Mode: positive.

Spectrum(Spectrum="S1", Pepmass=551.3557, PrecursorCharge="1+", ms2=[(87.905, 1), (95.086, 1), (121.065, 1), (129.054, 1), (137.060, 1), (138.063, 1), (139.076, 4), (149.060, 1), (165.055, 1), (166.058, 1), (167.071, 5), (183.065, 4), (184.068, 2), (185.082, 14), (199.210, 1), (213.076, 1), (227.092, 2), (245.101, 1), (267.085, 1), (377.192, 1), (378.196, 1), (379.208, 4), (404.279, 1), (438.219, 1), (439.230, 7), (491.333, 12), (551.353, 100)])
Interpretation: Peaks explained: 439.230 C21H36NaO8+, 185.082 C9H13O4+. Likely formula C29H52O8 ([M+Na]+, ion C29H52NaO8+). (p = 0.80). Observed at 11.6 min.

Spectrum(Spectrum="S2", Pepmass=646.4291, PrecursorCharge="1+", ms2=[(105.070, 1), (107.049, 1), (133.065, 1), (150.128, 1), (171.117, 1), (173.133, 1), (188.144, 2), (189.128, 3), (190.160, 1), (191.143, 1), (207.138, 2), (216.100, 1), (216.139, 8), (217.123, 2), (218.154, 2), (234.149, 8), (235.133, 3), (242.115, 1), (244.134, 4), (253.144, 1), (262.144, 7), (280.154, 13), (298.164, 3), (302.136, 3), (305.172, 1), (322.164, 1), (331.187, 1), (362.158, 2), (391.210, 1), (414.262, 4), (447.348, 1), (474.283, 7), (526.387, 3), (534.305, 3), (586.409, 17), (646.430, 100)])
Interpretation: Mass differences fit C2H4O2 to 586.409. Likely formula C35H61NO8 ([M+Na]+, ion C35H61NNaO8+). (p = 0.76). Observed at 11.7 min.

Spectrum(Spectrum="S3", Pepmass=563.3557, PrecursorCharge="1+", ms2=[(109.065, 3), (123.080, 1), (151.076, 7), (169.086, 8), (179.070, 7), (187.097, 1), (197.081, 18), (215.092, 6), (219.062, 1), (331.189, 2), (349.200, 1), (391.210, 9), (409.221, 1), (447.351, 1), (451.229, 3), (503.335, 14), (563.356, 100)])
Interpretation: Mass differences fit C2H4O2 to 503.335. Ion formula probably C30H52NaO8+. Another ion of the same compound would help confirm this. (p = 0.66). Observed at 11.5 min.

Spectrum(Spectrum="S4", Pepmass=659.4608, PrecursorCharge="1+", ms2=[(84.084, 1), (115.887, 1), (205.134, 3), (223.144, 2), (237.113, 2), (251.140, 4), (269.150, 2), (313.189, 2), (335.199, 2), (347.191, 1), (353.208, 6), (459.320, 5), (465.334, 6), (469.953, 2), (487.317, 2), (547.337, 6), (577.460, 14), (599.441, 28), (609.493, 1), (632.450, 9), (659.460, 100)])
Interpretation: Mass differences fit HCN to 632.450, C2H4O2 to 599.441. Likely formula C36H64N2O7 ([M+Na]+, ion C36H64N2NaO7+). (p = 0.90). Observed at 11.7 min.

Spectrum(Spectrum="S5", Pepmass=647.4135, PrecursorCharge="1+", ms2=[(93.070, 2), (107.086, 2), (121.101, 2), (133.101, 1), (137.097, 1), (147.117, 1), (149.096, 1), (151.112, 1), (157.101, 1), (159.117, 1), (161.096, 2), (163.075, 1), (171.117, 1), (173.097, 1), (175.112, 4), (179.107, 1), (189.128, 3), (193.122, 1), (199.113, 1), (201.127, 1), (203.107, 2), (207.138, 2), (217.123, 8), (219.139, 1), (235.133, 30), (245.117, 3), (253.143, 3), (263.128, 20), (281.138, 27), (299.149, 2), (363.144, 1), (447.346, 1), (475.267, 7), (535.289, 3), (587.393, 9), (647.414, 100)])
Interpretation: Mass differences fit C2H4O2 to 587.393. Fragment formulas: 281.138 C15H21O5+, 263.128 C15H19O4+, 235.133 C14H19O3+. Ion formula probably C35H60NaO9+. (p = 0.76). Observed at 11.8 min.

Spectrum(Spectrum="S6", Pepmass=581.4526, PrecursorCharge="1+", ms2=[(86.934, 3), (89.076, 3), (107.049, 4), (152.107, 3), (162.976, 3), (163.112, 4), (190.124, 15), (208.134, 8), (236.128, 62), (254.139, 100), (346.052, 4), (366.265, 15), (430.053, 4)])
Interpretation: Ion formula probably C33H61N2O6+. (p = 0.65). Observed at 11.7 min.

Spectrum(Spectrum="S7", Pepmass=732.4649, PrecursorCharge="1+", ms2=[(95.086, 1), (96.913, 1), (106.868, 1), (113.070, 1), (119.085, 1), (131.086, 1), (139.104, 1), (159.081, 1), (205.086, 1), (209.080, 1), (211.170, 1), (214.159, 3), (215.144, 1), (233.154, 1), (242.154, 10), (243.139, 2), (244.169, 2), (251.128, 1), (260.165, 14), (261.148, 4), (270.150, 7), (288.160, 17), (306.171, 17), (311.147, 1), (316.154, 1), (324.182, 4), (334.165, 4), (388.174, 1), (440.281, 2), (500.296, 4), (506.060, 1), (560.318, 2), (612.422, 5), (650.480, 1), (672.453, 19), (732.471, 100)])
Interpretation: By mass alone: 131.086 C10H11+, 95.086 C7H11+. Observed at 11.6 min.

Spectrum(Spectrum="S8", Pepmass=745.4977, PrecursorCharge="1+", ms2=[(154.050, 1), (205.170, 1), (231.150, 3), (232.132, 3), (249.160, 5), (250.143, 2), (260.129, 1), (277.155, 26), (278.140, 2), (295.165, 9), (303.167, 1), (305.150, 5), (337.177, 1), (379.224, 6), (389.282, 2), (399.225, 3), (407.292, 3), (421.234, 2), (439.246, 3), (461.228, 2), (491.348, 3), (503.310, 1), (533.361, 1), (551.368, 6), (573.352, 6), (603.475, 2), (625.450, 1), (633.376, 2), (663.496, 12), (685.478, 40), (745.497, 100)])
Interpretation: Mass differences fit C2H4O2 to 685.478. Fragments: 663.496 C38H67N2O7+, 573.352 C30H50N2NaO7+, 305.150 C16H21N2O4+, 295.165 C15H23N2O4+, 277.155 C15H21N2O3+, 249.160 C14H21N2O2+. Ion formula probably C40H70N2NaO9+. (p = 0.72). Observed at 11.8 min.

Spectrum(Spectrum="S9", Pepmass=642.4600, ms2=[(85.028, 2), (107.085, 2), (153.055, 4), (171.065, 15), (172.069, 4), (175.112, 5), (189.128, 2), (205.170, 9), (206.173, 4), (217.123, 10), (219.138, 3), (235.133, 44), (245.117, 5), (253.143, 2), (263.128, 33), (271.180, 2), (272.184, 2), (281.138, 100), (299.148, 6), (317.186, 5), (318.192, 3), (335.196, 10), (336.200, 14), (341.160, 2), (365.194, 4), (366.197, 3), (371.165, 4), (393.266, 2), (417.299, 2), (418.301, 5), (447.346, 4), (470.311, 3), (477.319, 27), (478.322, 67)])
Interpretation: Ion formula probably C35H64NO9+. Another ion of the same compound would help confirm this. (p = 0.68). Observed at 11.8 min.

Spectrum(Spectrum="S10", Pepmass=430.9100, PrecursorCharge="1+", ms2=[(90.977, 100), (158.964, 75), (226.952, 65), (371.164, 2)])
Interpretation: Reads as inorganic or metal-containing ion. (p = 0.80). Observed at 11.7 min.

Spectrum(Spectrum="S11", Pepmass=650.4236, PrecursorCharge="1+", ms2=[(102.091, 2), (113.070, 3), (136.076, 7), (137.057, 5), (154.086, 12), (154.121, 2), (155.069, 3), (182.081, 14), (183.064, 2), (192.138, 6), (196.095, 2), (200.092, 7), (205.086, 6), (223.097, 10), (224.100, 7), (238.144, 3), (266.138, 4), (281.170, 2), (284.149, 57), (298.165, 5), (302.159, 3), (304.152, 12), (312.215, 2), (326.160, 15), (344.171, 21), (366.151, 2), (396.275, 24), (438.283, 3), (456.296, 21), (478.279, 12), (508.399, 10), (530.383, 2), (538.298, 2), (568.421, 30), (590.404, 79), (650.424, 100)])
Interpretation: Mass differences fit C2H4O2 to 590.404. Likely formula C34H61NO9 ([M+Na]+, ion C34H61NNaO9+). This scan alone may not settle the call. (p = 0.75). Observed at 11.6 min.

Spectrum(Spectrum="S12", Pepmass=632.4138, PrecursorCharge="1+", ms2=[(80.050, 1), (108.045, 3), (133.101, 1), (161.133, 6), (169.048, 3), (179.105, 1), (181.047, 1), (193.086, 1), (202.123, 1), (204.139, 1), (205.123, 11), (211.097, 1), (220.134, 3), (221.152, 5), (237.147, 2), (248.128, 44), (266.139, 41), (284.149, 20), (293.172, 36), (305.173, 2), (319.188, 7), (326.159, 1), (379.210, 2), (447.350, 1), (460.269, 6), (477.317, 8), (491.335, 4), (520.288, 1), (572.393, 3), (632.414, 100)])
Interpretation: Ion formula probably C34H59NNaO8+. Another ion of the same compound would help confirm this. (p = 0.64). Observed at 11.6 min.

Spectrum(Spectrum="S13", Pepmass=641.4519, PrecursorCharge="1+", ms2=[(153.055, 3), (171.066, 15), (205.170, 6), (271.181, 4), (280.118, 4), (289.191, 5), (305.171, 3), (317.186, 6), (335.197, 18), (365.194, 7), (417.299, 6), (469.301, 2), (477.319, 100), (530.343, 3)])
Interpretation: Ion formula probably C36H62N2NaO6+. Another ion of the same compound would help confirm this. (p = 0.62). Observed at 11.8 min.

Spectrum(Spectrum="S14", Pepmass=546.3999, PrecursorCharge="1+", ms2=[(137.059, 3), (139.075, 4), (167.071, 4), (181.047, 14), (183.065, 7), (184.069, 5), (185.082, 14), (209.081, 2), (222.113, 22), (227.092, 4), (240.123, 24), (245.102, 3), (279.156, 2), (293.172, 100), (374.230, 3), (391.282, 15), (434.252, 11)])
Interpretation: Ion formula C29H56NO8+; adduct and structure open. This scan alone may not settle the call. Observed at 11.6 min.

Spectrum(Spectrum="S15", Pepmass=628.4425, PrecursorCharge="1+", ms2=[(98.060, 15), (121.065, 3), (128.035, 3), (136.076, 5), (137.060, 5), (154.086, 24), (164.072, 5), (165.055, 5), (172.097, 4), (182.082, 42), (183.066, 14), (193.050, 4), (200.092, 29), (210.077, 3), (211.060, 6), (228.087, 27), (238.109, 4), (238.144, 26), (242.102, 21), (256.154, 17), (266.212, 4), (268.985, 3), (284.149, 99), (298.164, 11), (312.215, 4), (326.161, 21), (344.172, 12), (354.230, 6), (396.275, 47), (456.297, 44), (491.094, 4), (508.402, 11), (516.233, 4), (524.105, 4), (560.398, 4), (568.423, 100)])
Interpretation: Mass differences fit C2H4O2 to 568.423. Likely formula C34H61NO9 ([M+H]+, ion C34H62NO9+). Another ion of the same compound would help confirm this. (p = 0.78). Observed at 11.8 min.

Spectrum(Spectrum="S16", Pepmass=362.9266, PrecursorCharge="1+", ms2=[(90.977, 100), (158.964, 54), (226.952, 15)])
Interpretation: Likely salt cluster ion: C5H5O10Na6+. (p = 0.94). Observed at 11.7 min.

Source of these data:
Species: Pseudo-nitzschia delicatissima
Mass spectrometer: Q-Exactive
Preparation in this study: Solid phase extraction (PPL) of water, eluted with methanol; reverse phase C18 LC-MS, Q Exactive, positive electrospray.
Sample metadata: material: culture dissolved organic matter; extract: filtered (DOM)
Dataset: Pseudonitzschia Metabolomes
Repository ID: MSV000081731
